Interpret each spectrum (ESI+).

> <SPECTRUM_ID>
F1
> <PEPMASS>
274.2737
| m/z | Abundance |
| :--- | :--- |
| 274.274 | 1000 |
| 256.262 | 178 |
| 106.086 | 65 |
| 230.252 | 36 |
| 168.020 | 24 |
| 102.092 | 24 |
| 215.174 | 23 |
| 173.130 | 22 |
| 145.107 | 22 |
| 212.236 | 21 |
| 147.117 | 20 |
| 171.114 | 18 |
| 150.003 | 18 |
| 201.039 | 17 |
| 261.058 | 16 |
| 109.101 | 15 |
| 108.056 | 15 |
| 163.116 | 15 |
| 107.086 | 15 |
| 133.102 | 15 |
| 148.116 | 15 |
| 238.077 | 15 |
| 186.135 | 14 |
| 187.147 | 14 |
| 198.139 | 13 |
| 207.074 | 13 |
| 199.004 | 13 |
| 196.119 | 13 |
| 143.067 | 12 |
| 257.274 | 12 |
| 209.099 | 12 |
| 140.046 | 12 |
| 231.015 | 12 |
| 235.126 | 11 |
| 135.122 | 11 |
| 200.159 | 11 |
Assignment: The ion is C16H36NO2+. Confidence 0.99. tR 285 s.
Fragment ions: 102.092: C5H12NO+; 106.086: C4H12NO2+; 107.086: C8H11+; 109.101: C8H13+; 256.262: C16H34NO+ (loss of H2O); 274.274: C16H36NO2+ (precursor)
Candidates, with the chance of each: Palmitic acid, CCCCCCCCCCCCCCCC(=O)O as [M+NH4]+ (0.28); Lauryldiethanolamine, CCCCCCCCCCCCN(CCO)CCO as [M+H]+ (0.10); not listed (0.62)

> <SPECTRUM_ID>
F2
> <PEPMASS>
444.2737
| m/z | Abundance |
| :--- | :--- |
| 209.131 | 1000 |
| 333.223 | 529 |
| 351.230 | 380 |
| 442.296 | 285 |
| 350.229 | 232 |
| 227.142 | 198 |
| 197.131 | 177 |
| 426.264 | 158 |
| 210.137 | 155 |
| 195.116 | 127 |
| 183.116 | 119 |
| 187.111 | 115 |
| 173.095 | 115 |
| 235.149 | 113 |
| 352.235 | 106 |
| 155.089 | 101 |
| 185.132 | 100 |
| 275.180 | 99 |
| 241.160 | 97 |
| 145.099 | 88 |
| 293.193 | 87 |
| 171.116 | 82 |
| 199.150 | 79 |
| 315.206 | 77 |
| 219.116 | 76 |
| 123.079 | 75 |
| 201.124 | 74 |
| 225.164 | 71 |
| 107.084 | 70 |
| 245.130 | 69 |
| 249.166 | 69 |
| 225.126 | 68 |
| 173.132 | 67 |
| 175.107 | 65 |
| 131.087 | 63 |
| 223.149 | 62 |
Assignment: Low-mass fragments fit 173.132 C13H17+, 171.116 C13H15+. No formula scored well. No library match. tR 274 s.

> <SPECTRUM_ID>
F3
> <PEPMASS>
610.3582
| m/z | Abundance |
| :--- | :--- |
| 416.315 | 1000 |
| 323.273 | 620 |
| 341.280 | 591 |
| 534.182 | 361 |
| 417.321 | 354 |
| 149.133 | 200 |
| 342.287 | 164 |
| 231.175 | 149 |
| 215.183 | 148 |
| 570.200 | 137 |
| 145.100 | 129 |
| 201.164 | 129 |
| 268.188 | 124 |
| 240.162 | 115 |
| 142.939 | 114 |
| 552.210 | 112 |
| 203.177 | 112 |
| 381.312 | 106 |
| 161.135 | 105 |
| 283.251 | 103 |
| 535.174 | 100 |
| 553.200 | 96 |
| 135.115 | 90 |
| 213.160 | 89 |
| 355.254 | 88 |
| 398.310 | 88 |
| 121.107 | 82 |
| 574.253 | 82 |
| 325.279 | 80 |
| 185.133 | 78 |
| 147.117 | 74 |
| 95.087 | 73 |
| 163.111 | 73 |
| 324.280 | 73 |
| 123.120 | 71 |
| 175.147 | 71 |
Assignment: Tentatively CC(CCC(=O)NCC(=O)O)C1CCC2C3CCC4CC(OC5OC(C(=O)O)C(O)C(O)C5O)CCC4(C)C3CCC12C or a related isomer (C32H51NO10, [M+H]+). tR 295 s.

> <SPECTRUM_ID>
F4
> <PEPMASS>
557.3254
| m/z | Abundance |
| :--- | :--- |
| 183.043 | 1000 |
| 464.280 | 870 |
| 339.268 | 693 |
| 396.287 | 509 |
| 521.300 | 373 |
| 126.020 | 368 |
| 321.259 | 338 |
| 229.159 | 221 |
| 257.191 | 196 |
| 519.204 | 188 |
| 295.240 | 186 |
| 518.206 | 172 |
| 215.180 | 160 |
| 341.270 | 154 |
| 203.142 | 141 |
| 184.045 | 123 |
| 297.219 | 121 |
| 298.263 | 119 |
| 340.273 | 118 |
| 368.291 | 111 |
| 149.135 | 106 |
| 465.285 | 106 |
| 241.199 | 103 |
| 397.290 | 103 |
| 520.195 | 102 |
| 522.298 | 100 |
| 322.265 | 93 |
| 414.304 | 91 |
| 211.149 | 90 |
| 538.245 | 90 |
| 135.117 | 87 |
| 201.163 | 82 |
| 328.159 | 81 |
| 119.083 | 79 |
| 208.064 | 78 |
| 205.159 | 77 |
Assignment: Likely CC(CCC(=O)NCC(=O)NCCS(=O)(=O)O)C1CCC2C3CCC4CC(O)CCC4(C)C3CC(O)C12C or a close isomer (C28H48N2O7S, [M+H]+). Confidence 0.73. tR 278 s.
Fragment ions: 135.117: C10H15+; 201.163: C15H21+; 205.159: C14H21O+; 208.064: C7H14NO4S+; 211.149: C16H19+; 215.180: C16H23+; 229.159: C16H21O+; 241.199: C15H29S+; 339.268: C24H35O+; 396.287: C23H40O5+•; 414.304: C23H44NO3S+
Candidates for C28H48N2O7S [M+H]+, with the chance of each: CC(CCC(=O)NCC(=O)NCCS(=O)(=O)O)C1CCC2C3CCC4CC(O)CCC4(C)C3CC(O)C12C (0.13); CC(CCC(=O)N(CCS(=O)(=O)O)CC(N)=O)C1CCC2C3CCC4CC(O)CCC4(C)C3CC(O)C12C (0.05); not listed (0.82)

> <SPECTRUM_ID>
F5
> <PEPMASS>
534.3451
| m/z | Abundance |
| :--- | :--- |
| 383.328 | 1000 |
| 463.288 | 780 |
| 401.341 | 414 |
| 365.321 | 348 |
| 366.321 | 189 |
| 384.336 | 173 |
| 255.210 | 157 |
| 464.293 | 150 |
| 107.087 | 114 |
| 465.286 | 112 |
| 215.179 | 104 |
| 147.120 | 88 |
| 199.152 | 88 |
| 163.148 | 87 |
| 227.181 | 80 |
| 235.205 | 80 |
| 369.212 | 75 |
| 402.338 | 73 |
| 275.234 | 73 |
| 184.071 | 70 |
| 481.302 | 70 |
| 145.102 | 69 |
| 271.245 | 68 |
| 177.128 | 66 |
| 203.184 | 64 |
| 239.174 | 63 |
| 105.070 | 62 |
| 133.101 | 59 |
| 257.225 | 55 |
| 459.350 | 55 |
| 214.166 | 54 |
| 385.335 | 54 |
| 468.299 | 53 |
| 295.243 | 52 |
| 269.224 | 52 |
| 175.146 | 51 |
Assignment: Ion formula probably C27H52NO7S+. tR 316 s.

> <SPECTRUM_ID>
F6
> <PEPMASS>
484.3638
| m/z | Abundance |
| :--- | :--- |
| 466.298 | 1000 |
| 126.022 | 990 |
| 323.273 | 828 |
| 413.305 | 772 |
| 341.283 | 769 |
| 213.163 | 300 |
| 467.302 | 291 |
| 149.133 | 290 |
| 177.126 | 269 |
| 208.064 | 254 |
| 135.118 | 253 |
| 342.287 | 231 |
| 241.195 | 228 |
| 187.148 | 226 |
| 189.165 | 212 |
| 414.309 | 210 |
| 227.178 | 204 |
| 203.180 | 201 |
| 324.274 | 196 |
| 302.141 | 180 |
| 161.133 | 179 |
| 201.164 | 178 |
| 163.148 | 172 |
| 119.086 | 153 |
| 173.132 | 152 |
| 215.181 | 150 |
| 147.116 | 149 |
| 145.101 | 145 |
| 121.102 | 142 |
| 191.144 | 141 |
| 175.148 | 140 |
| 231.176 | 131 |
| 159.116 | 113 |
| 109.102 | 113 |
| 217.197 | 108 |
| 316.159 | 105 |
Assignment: Low-mass fragments fit 173.132 C13H17+, 163.148 C12H19+, 161.133 C12H17+, 147.116 C11H15+, 145.101 C11H13+, 109.102 C8H13+. No formula scored well. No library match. tR 310 s.

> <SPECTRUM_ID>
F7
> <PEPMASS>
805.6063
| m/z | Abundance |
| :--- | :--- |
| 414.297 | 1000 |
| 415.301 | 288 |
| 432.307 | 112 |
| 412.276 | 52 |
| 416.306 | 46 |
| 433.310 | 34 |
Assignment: Ion formula probably C48H82N2NaO6+. Confidence 0.62. tR 308 s.
Fragment ions: 414.297: C24H41NNaO3+; 432.307: C24H43NNaO4+

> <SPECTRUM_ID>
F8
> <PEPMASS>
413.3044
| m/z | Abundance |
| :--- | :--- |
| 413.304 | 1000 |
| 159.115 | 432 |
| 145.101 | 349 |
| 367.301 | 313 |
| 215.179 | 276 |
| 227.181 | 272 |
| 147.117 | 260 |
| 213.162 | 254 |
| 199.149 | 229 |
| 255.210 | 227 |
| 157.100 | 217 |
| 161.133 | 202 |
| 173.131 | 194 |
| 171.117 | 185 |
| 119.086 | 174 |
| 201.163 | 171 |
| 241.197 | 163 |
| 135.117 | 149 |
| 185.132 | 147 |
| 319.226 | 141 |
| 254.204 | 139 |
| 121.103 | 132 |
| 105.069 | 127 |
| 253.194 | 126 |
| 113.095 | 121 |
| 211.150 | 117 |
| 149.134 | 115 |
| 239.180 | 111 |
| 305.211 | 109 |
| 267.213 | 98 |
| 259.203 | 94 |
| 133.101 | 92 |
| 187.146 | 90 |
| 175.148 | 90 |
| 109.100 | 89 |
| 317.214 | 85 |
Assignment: Ion C27H41O3+, likely [M+H-2H2O]+ of C27H44O5; structure open. tR 309 s.

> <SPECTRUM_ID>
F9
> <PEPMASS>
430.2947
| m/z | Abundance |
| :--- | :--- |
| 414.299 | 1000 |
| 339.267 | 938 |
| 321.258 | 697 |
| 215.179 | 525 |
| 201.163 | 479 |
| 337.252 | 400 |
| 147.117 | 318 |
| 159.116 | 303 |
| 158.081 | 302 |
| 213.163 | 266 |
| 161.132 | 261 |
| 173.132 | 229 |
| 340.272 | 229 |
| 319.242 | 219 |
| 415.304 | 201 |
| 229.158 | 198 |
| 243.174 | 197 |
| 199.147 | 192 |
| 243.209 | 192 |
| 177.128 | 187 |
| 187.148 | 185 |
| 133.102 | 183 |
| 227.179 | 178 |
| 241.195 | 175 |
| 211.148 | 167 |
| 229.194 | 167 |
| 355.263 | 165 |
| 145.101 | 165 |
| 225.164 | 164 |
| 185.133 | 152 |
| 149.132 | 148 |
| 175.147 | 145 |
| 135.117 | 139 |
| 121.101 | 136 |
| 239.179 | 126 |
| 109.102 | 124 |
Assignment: The ion is C26H40NO4+. Likely class: Steroids and steroid derivatives. Confidence 1.00. tR 282 s.
Fragment ions: 109.102: C8H13+; 121.101: C9H13+; 133.102: C10H13+; 135.117: C10H15+; 145.101: C11H13+; 147.117: C11H15+; 149.132: C11H17+; 158.081: C7H12NO3+; 159.116: C12H15+; 161.132: C12H17+; 173.132: C13H17+; 175.147: C13H19+; 177.128: C12H17O+; 185.133: C14H17+; 187.148: C14H19+; 199.147: C15H19+; 201.163: C15H21+; 211.148: C16H19+; 213.163: C16H21+; 215.179: C16H23+; 225.164: C17H21+; 227.179: C17H23+; 229.158: C16H21O+; 229.194: C17H25+; 239.179: C18H23+; 241.195: C18H25+; 243.174: C17H23O+; 243.209: C18H27+; 319.242: C24H31+; 321.258: C24H33+; 337.252: C24H33O+ (loss of C2H7NO3); 339.267: C24H35O+ (loss of C2H5NO3); 355.263: C24H35O2+ (loss of C2H5NO2)

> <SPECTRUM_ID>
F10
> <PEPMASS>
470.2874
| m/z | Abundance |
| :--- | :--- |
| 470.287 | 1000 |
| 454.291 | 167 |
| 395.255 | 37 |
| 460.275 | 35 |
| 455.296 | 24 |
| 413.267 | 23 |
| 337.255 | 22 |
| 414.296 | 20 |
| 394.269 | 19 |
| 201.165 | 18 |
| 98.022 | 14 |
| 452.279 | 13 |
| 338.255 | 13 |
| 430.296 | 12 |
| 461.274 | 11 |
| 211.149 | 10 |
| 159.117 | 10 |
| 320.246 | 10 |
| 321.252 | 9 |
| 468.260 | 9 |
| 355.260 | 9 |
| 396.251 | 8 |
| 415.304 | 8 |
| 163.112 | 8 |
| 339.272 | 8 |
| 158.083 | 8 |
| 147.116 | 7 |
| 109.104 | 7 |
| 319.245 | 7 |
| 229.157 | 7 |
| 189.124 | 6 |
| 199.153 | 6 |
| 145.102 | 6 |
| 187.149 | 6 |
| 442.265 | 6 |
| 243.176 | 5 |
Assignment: Ion C26H41NNaO5+, likely [M+Na]+ of C26H41NO5; structure open. tR 284 s.

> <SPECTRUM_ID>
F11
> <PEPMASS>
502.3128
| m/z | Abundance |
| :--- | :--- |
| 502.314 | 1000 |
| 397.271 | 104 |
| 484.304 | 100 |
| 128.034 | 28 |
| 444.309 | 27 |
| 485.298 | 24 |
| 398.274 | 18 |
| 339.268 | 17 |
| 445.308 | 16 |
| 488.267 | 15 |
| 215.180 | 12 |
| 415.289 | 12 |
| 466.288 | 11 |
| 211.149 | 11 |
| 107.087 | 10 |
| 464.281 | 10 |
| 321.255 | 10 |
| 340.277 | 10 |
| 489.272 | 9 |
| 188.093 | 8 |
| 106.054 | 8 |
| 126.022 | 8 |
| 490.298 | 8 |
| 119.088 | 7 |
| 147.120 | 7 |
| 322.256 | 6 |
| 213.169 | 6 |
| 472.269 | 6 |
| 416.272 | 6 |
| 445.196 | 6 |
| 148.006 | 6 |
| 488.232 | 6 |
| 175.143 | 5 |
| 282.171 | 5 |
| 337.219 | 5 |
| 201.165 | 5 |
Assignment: Likely Ser-DCA, CC(CCC(=O)NC(CO)C(=O)O)C1CCC2C3CCC4CC(O)CCC4(C)C3CC(O)C12C or a close isomer (C27H45NO6, [M+Na]+). Confidence 0.73. tR 293 s.
Fragment ions: 128.034: C5H6NO3+; 215.180: C16H23+; 339.268: C24H35O+; 397.271: C24H38NaO3+; 484.304: C27H43NNaO5+ (loss of H2O); 502.314: C27H45NNaO6+ (precursor)

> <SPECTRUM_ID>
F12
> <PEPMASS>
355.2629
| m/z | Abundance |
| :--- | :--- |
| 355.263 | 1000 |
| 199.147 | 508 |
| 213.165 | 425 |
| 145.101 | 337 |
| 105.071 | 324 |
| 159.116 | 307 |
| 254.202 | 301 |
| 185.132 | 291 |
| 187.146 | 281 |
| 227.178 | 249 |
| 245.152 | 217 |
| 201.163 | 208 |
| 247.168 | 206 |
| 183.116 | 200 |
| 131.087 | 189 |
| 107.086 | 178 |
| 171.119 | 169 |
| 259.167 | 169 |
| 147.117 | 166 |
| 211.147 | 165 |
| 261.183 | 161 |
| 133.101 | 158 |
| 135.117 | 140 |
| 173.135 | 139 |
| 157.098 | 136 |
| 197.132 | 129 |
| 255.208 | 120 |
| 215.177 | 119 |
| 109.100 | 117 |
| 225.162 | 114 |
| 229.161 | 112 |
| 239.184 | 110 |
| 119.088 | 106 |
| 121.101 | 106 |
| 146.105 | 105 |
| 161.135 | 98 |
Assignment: The ion is C24H35O2+. tR 294 s.

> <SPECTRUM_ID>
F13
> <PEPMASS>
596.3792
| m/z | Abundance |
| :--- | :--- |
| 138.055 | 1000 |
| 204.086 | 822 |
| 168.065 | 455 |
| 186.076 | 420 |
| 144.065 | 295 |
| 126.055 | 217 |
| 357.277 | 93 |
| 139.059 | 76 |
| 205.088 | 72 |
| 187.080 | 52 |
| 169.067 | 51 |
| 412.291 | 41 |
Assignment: Tentatively CC(=O)NC1C(OC2CC3C4CCC(C(C)CCC(=O)O)C4(C)CCC3C3(C)CCC(O)CC23)OC(CO)C(O)C1O or a related isomer (C32H53NO9, [M+H]+). Confidence 0.52. tR 268 s.
Fragment ions: 126.055: C6H8NO2+; 138.055: C7H8NO2+; 144.065: C6H10NO3+; 168.065: C8H10NO3+; 186.076: C8H12NO4+; 204.086: C8H14NO5+; 357.277: C24H37O2+; 412.291: C19H42NO8+
Candidates for C32H53NO9 [M+H]+, with the chance of each: CC(=O)NC1C(OC2CC3C4CCC(C(C)CCC(=O)O)C4(C)CCC3C3(C)CCC(O)CC23)OC(CO)C(O)C1O (0.11); CC(=O)NC1C(OC2CCC3(C)C(C2)CC(O)C2C3CCC3(C)C(C(C)CCC(=O)O)CCC23)OC(CO)C(O)C1O (0.08); CC(=O)NC1C(OC2CC3CC(O)CCC3(C)C3CCC4(C)C(C(C)CCC(=O)O)CCC4C23)OC(CO)C(O)C1O (0.05); CC(=O)NC1C(OC2CCC3(C)C(CCC4C3CC(O)C3(C)C(C(C)CCC(=O)O)CCC43)C2)OC(CO)C(O)C1O (0.05); CC(=O)NC1C(OC2CCC3(C)C(C2)C(O)CC2C4CCC(C(C)CCC(=O)O)C4(C)CCC23)OC(CO)C(O)C1O (0.04); not listed (0.67)

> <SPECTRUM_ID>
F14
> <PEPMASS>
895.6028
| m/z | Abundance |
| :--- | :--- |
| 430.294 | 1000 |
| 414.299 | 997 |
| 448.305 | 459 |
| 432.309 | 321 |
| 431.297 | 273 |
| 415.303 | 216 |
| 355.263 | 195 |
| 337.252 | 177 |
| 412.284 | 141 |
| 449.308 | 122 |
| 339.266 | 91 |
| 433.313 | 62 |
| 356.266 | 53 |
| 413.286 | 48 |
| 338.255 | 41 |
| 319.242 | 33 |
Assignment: The ion is C52H83N2O10+. This scan alone may not settle the call. Confidence 0.91. tR 283 s.
Fragment ions: 337.252: C24H33O+; 355.263: C24H35O2+; 412.284: C26H38NO3+; 414.299: C26H40NO3+; 430.294: C26H40NO4+; 432.309: C26H42NO4+; 448.305: C26H42NO5+

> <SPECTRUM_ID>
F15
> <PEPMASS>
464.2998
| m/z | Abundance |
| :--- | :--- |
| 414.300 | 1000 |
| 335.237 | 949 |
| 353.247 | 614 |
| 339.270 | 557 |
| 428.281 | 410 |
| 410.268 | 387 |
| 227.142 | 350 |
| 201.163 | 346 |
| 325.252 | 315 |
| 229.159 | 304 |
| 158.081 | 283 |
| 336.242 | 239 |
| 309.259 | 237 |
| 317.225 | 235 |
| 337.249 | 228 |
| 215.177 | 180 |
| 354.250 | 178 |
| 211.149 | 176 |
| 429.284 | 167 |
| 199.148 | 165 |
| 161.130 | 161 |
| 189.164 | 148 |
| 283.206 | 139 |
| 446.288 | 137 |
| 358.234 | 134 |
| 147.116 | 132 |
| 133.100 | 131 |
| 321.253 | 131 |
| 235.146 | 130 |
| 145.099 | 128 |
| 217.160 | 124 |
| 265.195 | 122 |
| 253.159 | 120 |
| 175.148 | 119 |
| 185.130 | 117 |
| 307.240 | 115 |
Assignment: Ion C26H42NO6+, likely [M+H]+ of C26H41NO6; structure open. tR 297 s.

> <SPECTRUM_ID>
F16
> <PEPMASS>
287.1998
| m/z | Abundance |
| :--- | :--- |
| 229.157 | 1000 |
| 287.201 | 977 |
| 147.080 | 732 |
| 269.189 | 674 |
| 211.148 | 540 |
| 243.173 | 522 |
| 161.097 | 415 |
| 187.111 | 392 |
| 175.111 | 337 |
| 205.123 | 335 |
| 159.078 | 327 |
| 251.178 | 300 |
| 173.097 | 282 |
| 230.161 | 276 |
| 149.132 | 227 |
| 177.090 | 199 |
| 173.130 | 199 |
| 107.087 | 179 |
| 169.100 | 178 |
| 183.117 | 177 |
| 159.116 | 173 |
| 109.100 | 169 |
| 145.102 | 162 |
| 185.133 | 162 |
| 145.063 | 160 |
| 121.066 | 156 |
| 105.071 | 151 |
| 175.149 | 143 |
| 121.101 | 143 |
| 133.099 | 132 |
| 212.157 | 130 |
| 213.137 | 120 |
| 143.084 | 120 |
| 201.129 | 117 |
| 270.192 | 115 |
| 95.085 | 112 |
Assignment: The ion is C19H27O2+. Confidence 0.99. tR 275 s.
Fragment ions: 95.085: C7H11+; 105.071: C8H9+; 109.100: C8H13+; 121.066: C8H9O+; 121.101: C9H13+; 143.084: C11H11+; 147.080: C10H11O+; 149.132: C11H17+; 159.116: C12H15+; 161.097: C11H13O+; 173.097: C12H13O+; 175.111: C12H15O+; 175.149: C13H19+; 177.090: C11H13O2+; 183.117: C14H15+; 185.133: C14H17+; 187.111: C13H15O+; 205.123: C13H17O2+ (loss of C6H10); 211.148: C16H19+ (loss of C3H8O2); 243.173: C17H23O+ (loss of C2H4O); 269.189: C19H25O+ (loss of H2O); 287.201: C19H27O2+ (precursor)

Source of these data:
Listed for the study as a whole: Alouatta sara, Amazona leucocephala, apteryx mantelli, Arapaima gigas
Mass spectrometer: maXis
Method: positive ESI, C18, maXis qTOF
Material: gall bladder
Extract: methanol (100%)
Order: primates
Dataset: BileAcid - AnimalExtracts 88 positive
Keywords: bile acid, animal extract
